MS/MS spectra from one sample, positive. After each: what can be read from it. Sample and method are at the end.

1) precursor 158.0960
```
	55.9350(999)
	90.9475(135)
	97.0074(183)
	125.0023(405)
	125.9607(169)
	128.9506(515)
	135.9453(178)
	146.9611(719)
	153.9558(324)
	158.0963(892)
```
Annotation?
No formula scored well. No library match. The spectrum may be mixed. RT = 1172 s Collision energy 30.

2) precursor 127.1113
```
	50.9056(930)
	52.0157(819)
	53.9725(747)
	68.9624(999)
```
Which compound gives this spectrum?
Ion formula probably C8H15O+. Much of the strong signal is not assigned to this ion. The spectrum may be mixed. RT = 1177 s Collision energy 30.

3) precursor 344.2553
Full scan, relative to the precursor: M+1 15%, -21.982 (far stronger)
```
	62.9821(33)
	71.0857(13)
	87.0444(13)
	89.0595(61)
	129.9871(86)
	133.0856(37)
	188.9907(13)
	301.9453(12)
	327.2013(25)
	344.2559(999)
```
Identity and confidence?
Composition C20H35NNaO2+; not identified further. This ion alone may not settle the call. RT = 818 s Collision energy 30.

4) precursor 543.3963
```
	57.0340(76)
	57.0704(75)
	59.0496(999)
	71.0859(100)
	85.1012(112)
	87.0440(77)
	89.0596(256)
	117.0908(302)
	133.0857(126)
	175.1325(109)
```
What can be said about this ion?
Small ions: 117.0908 C6H13O2+, 89.0596 C4H9O2+, 59.0496 C3H7O+. No formula scored well. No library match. The spectrum may be mixed. RT = 822 s Collision energy 30.

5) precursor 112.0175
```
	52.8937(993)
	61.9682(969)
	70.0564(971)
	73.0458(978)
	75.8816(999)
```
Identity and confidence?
Reads as inorganic or metal-containing ion. Estimated probability 0.65. RT = 839 s Collision energy 30.

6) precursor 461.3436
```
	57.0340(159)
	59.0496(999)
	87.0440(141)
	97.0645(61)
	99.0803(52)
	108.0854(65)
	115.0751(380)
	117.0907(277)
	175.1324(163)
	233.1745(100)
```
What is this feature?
Small ions: 117.0907 C6H13O2+, 115.0751 C6H11O2+, 59.0496 C3H7O+. No formula scored well. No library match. RT = 856 s Collision energy 30.

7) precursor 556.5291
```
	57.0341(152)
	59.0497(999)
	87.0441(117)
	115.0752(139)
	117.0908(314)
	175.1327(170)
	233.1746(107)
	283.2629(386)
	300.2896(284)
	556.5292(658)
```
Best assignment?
Ion formula probably C34H70NO4+. Estimated probability 0.78. The spectrum may be mixed. RT = 897 s Collision energy 30.
Structure candidates for C34H69NO4 [M+H]+, most likely first: 11% CCCCCCCCCCCCCCCC(=O)OCCN(CCCCCCCCCCCC)CCOCCO (in silico) | 89% other

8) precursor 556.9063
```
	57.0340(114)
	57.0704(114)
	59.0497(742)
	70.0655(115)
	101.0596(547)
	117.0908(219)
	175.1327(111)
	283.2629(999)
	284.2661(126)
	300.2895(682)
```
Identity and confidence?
Small ions: 117.0908 C6H13O2+, 101.0596 C5H9O2+, 59.0497 C3H7O+. No formula scored well. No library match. The spectrum may be mixed. RT = 903 s Collision energy 30.

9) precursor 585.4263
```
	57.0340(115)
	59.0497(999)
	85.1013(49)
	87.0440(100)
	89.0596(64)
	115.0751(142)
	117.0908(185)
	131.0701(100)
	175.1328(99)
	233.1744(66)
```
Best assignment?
Small ions: 117.0908 C6H13O2+, 115.0751 C6H11O2+, 59.0497 C3H7O+. Tentative formulas, best first: C33H62O6P+ 0.52; C35H57N2O5+ 0.10. The first would be C33H61O6P as [M+H]+. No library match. The spectrum may be mixed. RT = 907 s Collision energy 30.

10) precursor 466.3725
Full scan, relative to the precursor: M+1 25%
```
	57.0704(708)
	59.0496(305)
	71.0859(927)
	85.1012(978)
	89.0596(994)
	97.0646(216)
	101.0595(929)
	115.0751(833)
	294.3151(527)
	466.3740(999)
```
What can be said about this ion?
Ion formula probably C24H52NO7+. The call may need more than this one scan. Estimated probability 0.62. RT = 854 s Collision energy 30.

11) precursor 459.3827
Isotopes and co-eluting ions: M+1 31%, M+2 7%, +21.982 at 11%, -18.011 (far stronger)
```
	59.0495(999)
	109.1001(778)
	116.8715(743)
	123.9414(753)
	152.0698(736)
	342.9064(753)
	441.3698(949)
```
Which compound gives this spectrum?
Ion formula probably C30H51O3+. RT = 857 s Collision energy 30.

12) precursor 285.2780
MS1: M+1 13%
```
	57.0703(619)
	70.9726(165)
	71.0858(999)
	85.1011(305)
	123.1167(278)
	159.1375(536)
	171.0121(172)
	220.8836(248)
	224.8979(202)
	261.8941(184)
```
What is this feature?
Ion formula probably C18H37O2+. The call may need more than this one scan. Estimated probability 0.75. RT = 1099 s Collision energy 30.

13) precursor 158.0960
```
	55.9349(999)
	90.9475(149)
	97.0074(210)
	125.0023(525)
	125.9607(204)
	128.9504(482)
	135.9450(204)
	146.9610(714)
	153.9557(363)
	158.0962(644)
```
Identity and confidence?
Ion formula probably C11H12N+. May be an in-source fragment. Much of the strong signal is not assigned to this ion. The spectrum may be mixed. RT = 1113 s Collision energy 30.

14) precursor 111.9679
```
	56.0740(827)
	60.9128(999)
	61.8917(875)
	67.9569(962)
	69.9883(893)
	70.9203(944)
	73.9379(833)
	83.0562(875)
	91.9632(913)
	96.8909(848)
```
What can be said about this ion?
Reads as inorganic or metal-containing ion. Estimated probability 0.65. The spectrum may be mixed. RT = 1090 s Collision energy 30.

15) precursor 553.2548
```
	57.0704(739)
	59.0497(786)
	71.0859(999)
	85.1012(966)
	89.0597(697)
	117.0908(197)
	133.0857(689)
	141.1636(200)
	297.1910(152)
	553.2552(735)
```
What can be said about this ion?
Small ions: 85.1012 C6H13+, 71.0859 C5H11+, 59.0497 C3H7O+. No formula scored well. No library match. The spectrum may be mixed. RT = 875 s Collision energy 30.

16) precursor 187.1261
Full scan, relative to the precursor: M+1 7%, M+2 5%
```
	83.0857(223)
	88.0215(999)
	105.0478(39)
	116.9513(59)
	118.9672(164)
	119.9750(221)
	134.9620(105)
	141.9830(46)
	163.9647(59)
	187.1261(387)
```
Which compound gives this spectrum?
[M+H]+ of C9H18N2S, probably 3-cyclohexyl-1,1-dimethylthiourea, CN(C)C(=S)NC1CCCCC1. Estimated probability 0.73. RT = 868 s Collision energy 30.
Structure candidates for C9H18N2S [M+H]+, most likely first: 73% 3-cyclohexyl-1,1-dimethylthiourea, CN(C)C(=S)NC1CCCCC1 | 27% other

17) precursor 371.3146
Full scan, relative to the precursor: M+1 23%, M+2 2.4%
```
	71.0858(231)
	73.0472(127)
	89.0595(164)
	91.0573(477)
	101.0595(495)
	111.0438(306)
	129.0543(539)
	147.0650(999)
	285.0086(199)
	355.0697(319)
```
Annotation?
[M+H]+ of C22H42O4; best candidate, uncertain: Di(2-ethylhexyl) adipate, CCCCC(CC)COC(=O)CCCCC(=O)OCC(CC)CCCC. Class: Fatty Acyls. Estimated probability 0.62. RT = 1152 s Collision energy 30.
Structure candidates for C22H42O4 [M+H]+, most likely first: 62% Di(2-ethylhexyl) adipate, CCCCC(CC)COC(=O)CCCCC(=O)OCC(CC)CCCC | 7% Dioctyl adipate, CCCCCCCCOC(=O)CCCCC(=O)OCCCCCCCC | 31% other

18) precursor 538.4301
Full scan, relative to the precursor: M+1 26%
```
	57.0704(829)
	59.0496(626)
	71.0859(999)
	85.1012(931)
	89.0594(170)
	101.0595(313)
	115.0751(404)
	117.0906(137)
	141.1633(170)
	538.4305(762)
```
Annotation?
Ion C28H60NO8+, likely [M+NH4]+ of C28H56O8; structure open. Class: Organooxygen compounds. Estimated probability 0.82. RT = 899 s Collision energy 30.

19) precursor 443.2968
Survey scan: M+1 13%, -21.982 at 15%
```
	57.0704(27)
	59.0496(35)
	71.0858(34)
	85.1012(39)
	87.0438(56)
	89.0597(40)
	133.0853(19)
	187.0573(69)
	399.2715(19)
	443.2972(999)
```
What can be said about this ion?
Ion C22H44NaO7+, likely [M+Na]+ of C22H44O7; structure open. This ion alone may not settle the call. Estimated probability 0.81. RT = 852 s Collision energy 30.

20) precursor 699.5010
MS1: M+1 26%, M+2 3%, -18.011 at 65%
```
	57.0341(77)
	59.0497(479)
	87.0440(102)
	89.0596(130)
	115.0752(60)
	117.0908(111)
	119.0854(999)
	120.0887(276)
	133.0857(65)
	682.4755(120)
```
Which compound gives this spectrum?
Mass differences fit NH3 to 682.4755. Ion formula probably C42H68NO7+. What was isolated is the M+1 isotope of that ion. Estimated probability 0.70. RT = 892 s Collision energy 30.

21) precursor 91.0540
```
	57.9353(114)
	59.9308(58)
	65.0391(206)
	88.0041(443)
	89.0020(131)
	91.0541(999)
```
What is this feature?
Ion formula probably C7H7+. The spectrum may be mixed. RT = 1115 s Collision energy 30.

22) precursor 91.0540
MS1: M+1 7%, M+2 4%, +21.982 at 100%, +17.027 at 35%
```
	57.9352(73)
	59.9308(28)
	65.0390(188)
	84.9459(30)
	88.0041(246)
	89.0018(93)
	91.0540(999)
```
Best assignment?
Ion formula probably C7H7+. RT = 1149 s Collision energy 30.

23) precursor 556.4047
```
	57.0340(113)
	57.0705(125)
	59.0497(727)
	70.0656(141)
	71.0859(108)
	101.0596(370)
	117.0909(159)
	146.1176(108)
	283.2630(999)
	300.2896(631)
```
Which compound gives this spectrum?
Ion formula probably C27H58NO10+. Estimated probability 0.77. The spectrum may be mixed. RT = 902 s Collision energy 30.

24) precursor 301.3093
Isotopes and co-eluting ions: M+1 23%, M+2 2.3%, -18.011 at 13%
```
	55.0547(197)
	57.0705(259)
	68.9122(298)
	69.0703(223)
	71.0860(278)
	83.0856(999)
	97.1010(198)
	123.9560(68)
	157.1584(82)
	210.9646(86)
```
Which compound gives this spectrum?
Ion formula probably C19H41O2+. Estimated probability 0.50. RT = 1144 s Collision energy 30.
Structure candidates for C19H40O2 [M+H]+, most likely first: 6% nonadecane-1,10-diol, CCCCCCCCCC(O)CCCCCCCCCO | 5% nonadecane-1,12-diol, CCCCCCCC(O)CCCCCCCCCCCO | 3% 10-nonoxydecan-1-ol, CCCCCCCCCOCCCCCCCCCCO | 86% other

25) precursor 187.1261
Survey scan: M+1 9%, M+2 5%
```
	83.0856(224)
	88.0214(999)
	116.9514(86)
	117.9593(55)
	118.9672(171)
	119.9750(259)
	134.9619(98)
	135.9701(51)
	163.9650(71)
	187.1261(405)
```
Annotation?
[M+H]+ of C9H18N2S, probably 3-cyclohexyl-1,1-dimethylthiourea, CN(C)C(=S)NC1CCCCC1. Estimated probability 0.73. RT = 821 s Collision energy 30.
Structure candidates for C9H18N2S [M+H]+, most likely first: 73% 3-cyclohexyl-1,1-dimethylthiourea, CN(C)C(=S)NC1CCCCC1 | 27% other

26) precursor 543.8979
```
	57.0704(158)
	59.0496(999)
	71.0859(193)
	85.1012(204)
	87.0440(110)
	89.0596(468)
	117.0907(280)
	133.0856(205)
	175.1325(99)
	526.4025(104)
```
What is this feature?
Small ions: 117.0907 C6H13O2+, 89.0596 C4H9O2+, 59.0496 C3H7O+. No formula scored well. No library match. The spectrum may be mixed. RT = 822 s Collision energy 30.

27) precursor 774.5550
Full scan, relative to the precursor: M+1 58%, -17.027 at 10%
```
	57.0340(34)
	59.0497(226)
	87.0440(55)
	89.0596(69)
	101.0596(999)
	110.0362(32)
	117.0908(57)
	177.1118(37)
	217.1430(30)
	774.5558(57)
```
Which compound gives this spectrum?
Small ions: 101.0596 C5H9O2+, 89.0596 C4H9O2+, 59.0497 C3H7O+. No formula scored well. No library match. RT = 840 s Collision energy 30.

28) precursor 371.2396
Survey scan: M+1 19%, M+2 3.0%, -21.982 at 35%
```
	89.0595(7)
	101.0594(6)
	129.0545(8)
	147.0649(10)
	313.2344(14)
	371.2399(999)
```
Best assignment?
Ion formula probably C18H36NaO6+. This scan alone may not settle the call. Estimated probability 0.76. RT = 810 s Collision energy 30.

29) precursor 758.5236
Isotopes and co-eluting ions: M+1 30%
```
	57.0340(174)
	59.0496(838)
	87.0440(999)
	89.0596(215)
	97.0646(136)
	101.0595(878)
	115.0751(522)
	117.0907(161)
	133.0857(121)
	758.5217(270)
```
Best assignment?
Small ions: 101.0595 C5H9O2+, 87.0440 C4H7O2+, 59.0496 C3H7O+. Tentative formulas, best first: C37H76NO14+ 0.29. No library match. RT = 838 s Collision energy 30.

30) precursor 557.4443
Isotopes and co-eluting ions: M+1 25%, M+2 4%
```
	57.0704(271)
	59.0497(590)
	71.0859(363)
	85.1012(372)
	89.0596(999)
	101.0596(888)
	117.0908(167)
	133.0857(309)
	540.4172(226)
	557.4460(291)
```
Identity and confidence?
Mass differences fit NH3 to 540.4172. Tentatively CCCCCCCCCCOCC(C)OCC(C)OCCOCCOCCOCCOCCOCCO or a related isomer (C28H58O9, [M+NH4]+). Class: Organooxygen compounds. What was isolated is the M+1 isotope of that ion. Estimated probability 0.51. RT = 843 s Collision energy 30.

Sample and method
Acquired on: Thermo Scientific Q Exactive Plus
MassIVE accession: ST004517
